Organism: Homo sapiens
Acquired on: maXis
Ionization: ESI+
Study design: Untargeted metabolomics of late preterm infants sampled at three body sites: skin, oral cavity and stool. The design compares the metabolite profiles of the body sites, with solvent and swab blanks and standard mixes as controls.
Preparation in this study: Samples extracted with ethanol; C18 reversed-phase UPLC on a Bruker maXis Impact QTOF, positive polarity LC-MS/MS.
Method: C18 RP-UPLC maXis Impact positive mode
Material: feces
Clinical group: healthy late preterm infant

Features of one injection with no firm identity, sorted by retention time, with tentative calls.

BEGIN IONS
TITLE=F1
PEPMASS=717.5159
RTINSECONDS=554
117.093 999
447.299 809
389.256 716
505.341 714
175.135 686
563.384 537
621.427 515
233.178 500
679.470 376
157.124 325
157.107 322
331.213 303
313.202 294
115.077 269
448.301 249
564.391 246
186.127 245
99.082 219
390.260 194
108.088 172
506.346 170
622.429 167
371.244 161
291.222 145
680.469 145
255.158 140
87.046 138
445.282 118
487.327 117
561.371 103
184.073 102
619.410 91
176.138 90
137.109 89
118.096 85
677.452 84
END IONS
Fragments with one fitting formula: 137.109 C8H13N2+, 87.046 C4H7O2+.

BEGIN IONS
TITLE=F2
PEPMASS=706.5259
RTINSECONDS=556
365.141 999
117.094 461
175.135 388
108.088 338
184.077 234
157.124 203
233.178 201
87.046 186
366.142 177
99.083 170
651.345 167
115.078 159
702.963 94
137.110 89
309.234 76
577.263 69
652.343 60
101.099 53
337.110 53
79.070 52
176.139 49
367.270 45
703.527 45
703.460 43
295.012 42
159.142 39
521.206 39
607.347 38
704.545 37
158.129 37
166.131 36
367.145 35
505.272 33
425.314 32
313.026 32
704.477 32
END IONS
Fragments with one fitting formula: 137.110 C8H13N2+, 115.078 C6H11O2+, 101.099 C6H13O+, 99.083 C6H11O+, 87.046 C4H7O2+.

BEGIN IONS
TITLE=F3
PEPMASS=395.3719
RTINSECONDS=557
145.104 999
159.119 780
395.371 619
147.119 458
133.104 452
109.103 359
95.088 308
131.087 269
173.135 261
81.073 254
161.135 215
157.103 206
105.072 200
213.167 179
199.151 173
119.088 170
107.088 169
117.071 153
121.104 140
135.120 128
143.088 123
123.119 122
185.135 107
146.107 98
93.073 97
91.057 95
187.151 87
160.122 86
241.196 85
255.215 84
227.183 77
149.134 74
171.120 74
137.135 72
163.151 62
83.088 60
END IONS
C29H47+; most likely C29H50O2 as [M+H-2H2O]+. No structure assigned.
Peaks:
  m/z 83.088 C6H11+
  m/z 91.057 C7H7+
  m/z 95.088 C7H11+
  m/z 105.072 C8H9+
  m/z 107.088 C8H11+
  m/z 109.103 C8H13+
  m/z 117.071 C9H9+
  m/z 119.088 C9H11+
  m/z 123.119 C9H15+
  m/z 131.087 C10H11+
  m/z 133.104 C10H13+
  m/z 135.120 C10H15+
  m/z 137.135 C10H17+
  m/z 143.088 C11H11+
  m/z 145.104 C11H13+
  m/z 147.119 C11H15+
  m/z 149.134 C11H17+
  m/z 157.103 C12H13+
  m/z 159.119 C12H15+
  m/z 161.135 C12H17+
  m/z 163.151 C12H19+
  m/z 171.120 C13H15+
  m/z 173.135 C13H17+
  m/z 185.135 C14H17+
  m/z 187.151 C14H19+
  m/z 199.151 C15H19+
  m/z 213.167 C16H21+
  m/z 227.183 C17H23+
  m/z 241.196 C18H25+
  m/z 255.215 C19H27+
  m/z 395.371 precursor

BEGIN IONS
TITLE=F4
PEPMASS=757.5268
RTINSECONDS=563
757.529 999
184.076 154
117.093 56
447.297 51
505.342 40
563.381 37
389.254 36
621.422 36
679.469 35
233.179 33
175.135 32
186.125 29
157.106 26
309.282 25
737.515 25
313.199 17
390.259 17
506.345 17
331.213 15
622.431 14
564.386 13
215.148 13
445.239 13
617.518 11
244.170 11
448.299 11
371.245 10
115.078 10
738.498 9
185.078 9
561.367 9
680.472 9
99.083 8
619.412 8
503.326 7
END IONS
Tentative composition C42H75N2NaO6P+. Another ion of the same compound would help confirm this.
Peaks:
  m/z 99.083 C6H11O+
  m/z 115.078 C6H11O2+
  m/z 117.093 C6H13O2+
  m/z 186.125 C11H17NNa+
  m/z 561.367 C31H55NaO5P+
  m/z 757.529 precursor

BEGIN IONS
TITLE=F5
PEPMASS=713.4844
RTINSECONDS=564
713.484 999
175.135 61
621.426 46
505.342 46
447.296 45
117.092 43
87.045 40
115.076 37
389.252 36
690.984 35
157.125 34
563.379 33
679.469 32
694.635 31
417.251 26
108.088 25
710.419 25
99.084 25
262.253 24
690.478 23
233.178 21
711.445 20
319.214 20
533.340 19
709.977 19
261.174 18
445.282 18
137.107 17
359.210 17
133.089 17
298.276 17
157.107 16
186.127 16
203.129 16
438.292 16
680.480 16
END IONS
Fragments with one fitting formula: 157.125 C9H17O2+, 87.045 C4H7O2+.

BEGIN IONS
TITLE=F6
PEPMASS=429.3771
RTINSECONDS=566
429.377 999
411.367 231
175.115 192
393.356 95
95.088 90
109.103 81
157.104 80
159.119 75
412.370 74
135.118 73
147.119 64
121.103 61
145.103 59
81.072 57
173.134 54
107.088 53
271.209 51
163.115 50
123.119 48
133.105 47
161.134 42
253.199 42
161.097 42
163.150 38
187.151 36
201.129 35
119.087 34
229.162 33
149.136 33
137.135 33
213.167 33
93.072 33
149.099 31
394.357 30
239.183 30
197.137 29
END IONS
Tentatively CCC(CCC(C)C1CCC2C3C(=O)C=C4CC(O)CCC4(C)C3CCC12C)C(C)C or a related isomer (C29H48O2, [M+H]+).
Peaks:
  m/z 81.072 C6H9+
  m/z 93.072 C7H9+
  m/z 95.088 C7H11+
  m/z 107.088 C8H11+
  m/z 109.103 C8H13+
  m/z 119.087 C9H11+
  m/z 121.103 C9H13+
  m/z 123.119 C9H15+
  m/z 135.118 C10H15+
  m/z 137.135 C10H17+
  m/z 145.103 C11H13+
  m/z 147.119 C11H15+
  m/z 149.099 C10H13O+
  m/z 157.104 C12H13+
  m/z 159.119 C12H15+
  m/z 161.097 C11H13O+
  m/z 161.134 C12H17+
  m/z 163.115 C11H15O+
  m/z 163.150 C12H19+
  m/z 173.134 C13H17+
  m/z 175.115 C12H15O+
  m/z 187.151 C14H19+
  m/z 201.129 C14H17O+
  m/z 213.167 C16H21+
  m/z 229.162 C16H21O+
  m/z 271.209 C19H27O+
  m/z 393.356 C29H45+ (loss of 2 H2O)
  m/z 411.367 C29H47O+ (loss of H2O)
  m/z 429.377 precursor
Chance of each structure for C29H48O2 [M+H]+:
  0.24 CCC(CCC(C)C1CCC2C3C(=O)C=C4CC(O)CCC4(C)C3CCC12C)C(C)C
  0.10 6alpha-hydroxystigmast-4-en-3-one, CCC(CCC(C)C1CCC2C3CC(O)C4=CC(=O)CCC4(C)C3CCC12C)C(C)C
  0.05 CCC(CCC(C)C1CCC2C3C(C=O)=C4CC(O)CCC4(C)C3CCC12C)C(C)C
  0.61 not listed

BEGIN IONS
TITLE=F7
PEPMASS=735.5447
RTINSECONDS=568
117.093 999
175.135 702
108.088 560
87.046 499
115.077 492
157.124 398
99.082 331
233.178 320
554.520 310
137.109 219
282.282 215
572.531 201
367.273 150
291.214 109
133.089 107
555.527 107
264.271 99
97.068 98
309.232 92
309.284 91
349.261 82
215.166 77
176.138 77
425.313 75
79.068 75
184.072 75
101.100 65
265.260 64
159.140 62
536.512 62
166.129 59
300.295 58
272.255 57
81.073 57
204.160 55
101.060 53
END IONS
Tentative composition C42H76N2O6P+. A better scan would help confirm this.
Peaks:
  m/z 87.046 C4H7O2+
  m/z 99.082 C6H11O+
  m/z 101.060 C5H9O2+
  m/z 115.077 C6H11O2+
  m/z 117.093 C6H13O2+
  m/z 157.124 C9H17O2+
  m/z 159.140 C9H19O2+
  m/z 175.135 C9H19O3+
  m/z 204.160 C10H22NO3+
  m/z 215.166 C12H23O3+
  m/z 264.271 C18H34N+
  m/z 282.282 C18H36NO+
  m/z 309.284 C20H37O2+

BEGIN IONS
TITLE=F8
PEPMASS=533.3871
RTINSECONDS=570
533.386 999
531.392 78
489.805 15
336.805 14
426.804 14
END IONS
Tentative composition C30H54NaO6+. Another ion of the same compound would help confirm this.

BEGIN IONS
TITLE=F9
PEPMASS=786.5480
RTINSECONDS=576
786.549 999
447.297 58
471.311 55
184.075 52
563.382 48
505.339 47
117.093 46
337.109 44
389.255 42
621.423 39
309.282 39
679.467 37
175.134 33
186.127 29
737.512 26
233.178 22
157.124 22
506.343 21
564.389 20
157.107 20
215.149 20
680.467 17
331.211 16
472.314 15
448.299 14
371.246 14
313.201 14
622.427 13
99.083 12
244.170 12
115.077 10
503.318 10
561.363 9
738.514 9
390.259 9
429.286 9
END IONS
Tentative composition C44H78NNaO7P+. Another ion of the same compound would help confirm this.

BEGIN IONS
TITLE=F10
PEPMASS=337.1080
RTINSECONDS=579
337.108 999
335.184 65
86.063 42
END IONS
Tentative composition C18H18NaO5+. A better scan would help confirm this.

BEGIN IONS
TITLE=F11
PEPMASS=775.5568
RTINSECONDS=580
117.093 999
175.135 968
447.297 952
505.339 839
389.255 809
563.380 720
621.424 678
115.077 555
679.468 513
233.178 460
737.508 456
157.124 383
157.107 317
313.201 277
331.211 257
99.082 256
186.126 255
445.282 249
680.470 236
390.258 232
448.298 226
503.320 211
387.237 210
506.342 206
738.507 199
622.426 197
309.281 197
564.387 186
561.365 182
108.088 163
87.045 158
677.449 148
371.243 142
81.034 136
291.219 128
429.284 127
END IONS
Fragments with one fitting formula: 87.045 C4H7O2+.

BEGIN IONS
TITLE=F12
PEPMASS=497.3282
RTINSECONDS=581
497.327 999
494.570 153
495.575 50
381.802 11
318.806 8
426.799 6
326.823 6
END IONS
Ion formula C29H46NaO5+; adduct and structure open. Another ion of the same compound would help confirm this.

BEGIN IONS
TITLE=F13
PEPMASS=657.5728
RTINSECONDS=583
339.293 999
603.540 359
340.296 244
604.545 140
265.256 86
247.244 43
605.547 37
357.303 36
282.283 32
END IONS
Tentative composition C39H77O7+.
Peaks:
  m/z 247.244 C18H31+
  m/z 265.256 C18H33O+
  m/z 339.293 C21H39O3+
  m/z 603.540 C39H71O4+ (loss of 3 H2O)

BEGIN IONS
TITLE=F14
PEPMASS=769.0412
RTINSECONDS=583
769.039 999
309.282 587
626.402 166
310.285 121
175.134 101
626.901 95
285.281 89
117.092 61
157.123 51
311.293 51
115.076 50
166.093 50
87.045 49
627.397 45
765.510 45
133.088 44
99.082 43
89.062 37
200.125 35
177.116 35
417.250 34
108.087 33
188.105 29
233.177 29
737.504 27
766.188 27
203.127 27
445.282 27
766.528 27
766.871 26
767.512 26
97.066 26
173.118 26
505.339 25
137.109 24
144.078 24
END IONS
Fragments with one fitting formula: 89.062 C4H9O2+, 87.045 C4H7O2+.

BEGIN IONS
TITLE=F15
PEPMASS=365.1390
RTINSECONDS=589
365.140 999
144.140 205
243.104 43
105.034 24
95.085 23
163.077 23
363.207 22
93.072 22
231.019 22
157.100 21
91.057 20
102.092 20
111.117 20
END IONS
Tentative composition C20H22NaO5+. A better scan would help confirm this.

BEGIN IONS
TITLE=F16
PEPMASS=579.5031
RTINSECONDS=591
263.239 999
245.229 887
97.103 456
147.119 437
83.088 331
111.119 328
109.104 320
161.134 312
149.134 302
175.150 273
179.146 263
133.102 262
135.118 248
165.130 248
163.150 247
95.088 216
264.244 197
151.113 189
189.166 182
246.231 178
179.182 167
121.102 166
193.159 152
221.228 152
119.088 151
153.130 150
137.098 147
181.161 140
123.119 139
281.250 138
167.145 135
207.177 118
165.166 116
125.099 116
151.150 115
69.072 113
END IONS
Tentative composition C36H67O5+.
Peaks:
  m/z 69.072 C5H9+
  m/z 83.088 C6H11+
  m/z 95.088 C7H11+
  m/z 97.103 C7H13+
  m/z 109.104 C8H13+
  m/z 111.119 C8H15+
  m/z 119.088 C9H11+
  m/z 121.102 C9H13+
  m/z 123.119 C9H15+
  m/z 125.099 C8H13O+
  m/z 133.102 C10H13+
  m/z 135.118 C10H15+
  m/z 137.098 C9H13O+
  m/z 147.119 C11H15+
  m/z 149.134 C11H17+
  m/z 151.113 C10H15O+
  m/z 151.150 C11H19+
  m/z 153.130 C10H17O+
  m/z 161.134 C12H17+
  m/z 163.150 C12H19+
  m/z 165.130 C11H17O+
  m/z 165.166 C12H21+
  m/z 167.145 C11H19O+
  m/z 175.150 C13H19+
  m/z 179.146 C12H19O+
  m/z 179.182 C13H23+
  m/z 181.161 C12H21O+
  m/z 189.166 C14H21+
  m/z 193.159 C13H21O+
  m/z 207.177 C14H23O+
  m/z 221.228 C16H29+
  m/z 245.229 C18H29+
  m/z 263.239 C18H31O+
  m/z 281.250 C18H33O2+
Chance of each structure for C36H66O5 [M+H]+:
  0.16 CCCCCCC(O)CC=CCCCCCCCC(=O)OC(CC=CCCCCCCCC(=O)O)CCCCCC
  0.07 CCCCCCC(O)CC=CCCCCCCCC(=O)OC(=O)CCCCCCCC=CCC(O)CCCCCC
  0.05 CCCCCCC(CC=CCCCCCCCC(=O)O)OC(CC=CCCCCCCCC(=O)O)CCCCCC
  0.03 10-[(Z)-10-hydroxyoctadec-12-enoyl]oxyoctadec-12-enoic acid, CCCCCC=CCC(O)CCCCCCCCC(=O)OC(CC=CCCCCC)CCCCCCCCC(=O)O
  0.69 not listed
